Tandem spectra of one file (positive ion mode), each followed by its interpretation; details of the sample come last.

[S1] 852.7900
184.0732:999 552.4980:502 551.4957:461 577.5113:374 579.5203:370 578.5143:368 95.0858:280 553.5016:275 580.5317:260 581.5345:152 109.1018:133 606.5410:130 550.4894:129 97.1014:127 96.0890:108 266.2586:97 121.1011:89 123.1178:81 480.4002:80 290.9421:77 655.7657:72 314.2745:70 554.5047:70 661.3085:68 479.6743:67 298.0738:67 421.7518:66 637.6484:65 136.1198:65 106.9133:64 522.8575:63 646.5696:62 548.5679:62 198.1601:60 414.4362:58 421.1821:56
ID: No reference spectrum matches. No formula scored well. Low-mass fragments fit 123.1178 C9H15+, 121.1011 C9H13+, 109.1018 C8H13+, 97.1014 C7H13+, 95.0858 C7H11+. Eluted at 4205 s.

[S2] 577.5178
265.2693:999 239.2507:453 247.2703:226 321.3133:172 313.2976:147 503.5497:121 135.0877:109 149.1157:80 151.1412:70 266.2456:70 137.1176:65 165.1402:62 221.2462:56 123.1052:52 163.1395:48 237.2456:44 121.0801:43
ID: The ion is C37H69O4+. This scan alone may not settle the call. Some main peaks are unassigned, so the spectrum may be mixed. Eluted at 4202 s.

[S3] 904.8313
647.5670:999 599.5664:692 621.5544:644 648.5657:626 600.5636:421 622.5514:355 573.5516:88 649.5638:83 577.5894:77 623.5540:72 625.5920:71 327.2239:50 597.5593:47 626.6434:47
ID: The ion is C57H110NO6+. This scan alone may not settle the call. Eluted at 4204 s.

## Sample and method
Organism: Mus musculus
MS platform: LTQ Orbitrap Velos
Preparation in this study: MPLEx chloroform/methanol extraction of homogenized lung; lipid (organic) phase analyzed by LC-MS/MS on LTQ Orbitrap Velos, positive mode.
Material: lung
Time: 4 days
Method: lipidomics LC-MS/MS positive mode, LTQ Orbitrap Velos
Dataset: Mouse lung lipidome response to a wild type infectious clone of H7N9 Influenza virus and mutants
Tags: omics, lipidomics, H7N9
